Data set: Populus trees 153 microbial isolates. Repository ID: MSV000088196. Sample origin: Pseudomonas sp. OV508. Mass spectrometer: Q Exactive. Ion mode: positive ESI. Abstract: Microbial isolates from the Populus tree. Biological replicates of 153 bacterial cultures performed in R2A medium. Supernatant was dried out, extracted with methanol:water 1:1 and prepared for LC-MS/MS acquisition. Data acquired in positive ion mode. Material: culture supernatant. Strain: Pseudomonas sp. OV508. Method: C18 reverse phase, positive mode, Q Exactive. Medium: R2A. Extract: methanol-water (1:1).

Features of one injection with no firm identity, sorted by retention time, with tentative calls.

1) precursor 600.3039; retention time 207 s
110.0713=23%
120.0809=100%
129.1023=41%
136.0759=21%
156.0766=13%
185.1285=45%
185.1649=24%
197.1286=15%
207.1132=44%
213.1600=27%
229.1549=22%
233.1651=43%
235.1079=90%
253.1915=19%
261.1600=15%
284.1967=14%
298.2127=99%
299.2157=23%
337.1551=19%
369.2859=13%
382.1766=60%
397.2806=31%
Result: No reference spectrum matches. Formula: undetermined. By mass alone: 156.0766 C6H10N3O2+, 136.0759 C8H10NO+, 110.0713 C5H8N3+. Possible markers: 136.0759 (tyrosine immonium), 110.0713 (histidine immonium).

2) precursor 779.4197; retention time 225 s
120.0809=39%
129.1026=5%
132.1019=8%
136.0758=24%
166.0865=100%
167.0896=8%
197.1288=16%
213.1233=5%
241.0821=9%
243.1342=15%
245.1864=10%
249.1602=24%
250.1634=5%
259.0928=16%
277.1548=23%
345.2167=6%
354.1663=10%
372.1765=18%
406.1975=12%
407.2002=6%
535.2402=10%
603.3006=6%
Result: Likely formula C37H58N6O12 ([M+H]+, ion C37H59N6O12+).
Peak assignments: m/z 535.2402 C25H35N4O9+ | m/z 406.1975 C20H28N3O6+ | m/z 372.1765 C16H26N3O7+ | m/z 354.1663 C16H24N3O6+ | m/z 345.2167 C20H29N2O3+ | m/z 277.1548 C15H21N2O3+ | m/z 259.0928 C10H15N2O6+ | m/z 249.1602 C14H21N2O2+ | m/z 245.1864 C12H25N2O3+ | m/z 243.1342 C11H19N2O4+ | m/z 241.0821 C10H13N2O5+ | m/z 213.1233 C10H17N2O3+ | m/z 197.1288 C10H17N2O2+ | m/z 166.0865 C9H12NO2+ | m/z 136.0758 C8H10NO+ | m/z 132.1019 C6H14NO2+

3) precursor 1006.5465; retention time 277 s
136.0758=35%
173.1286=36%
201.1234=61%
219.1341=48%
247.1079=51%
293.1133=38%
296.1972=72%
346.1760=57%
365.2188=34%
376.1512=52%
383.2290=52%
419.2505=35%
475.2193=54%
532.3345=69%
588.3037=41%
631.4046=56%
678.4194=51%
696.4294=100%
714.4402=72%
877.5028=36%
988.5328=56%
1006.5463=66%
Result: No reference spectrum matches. Formula: undetermined. Neutral losses: C5H7NO3 to 877.5028. By mass alone: 173.1286 C8H17N2O2+, 136.0758 C8H10NO+. Possible markers: 136.0758 (tyrosine immonium).

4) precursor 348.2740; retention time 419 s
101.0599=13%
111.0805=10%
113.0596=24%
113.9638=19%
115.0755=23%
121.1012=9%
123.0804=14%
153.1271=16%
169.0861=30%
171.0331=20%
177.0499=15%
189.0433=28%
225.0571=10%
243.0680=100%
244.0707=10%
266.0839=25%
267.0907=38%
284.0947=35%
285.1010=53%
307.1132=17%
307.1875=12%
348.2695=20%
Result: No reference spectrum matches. Formula: undetermined. By mass alone: 123.0804 C8H11O+, 121.1012 C9H13+, 115.0755 C6H11O2+, 113.0596 C6H9O2+, 111.0805 C7H11O+, 101.0599 C5H9O2+.

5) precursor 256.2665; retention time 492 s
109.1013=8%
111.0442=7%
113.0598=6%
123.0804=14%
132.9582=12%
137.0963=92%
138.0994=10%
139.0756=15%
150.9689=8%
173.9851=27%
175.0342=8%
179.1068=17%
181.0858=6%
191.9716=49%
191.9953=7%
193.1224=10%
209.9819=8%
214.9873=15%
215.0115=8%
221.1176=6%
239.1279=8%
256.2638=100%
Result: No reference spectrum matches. Formula: undetermined.
